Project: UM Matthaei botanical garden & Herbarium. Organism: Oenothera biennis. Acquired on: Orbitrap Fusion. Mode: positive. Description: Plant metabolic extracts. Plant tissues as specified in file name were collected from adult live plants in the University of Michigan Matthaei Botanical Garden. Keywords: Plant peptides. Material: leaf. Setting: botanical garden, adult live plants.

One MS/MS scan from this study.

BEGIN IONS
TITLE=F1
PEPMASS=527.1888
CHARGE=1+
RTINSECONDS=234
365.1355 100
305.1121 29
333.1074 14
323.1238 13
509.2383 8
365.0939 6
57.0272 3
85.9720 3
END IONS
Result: Tentative composition C26H32NaO10+. This ion alone may not settle the call.
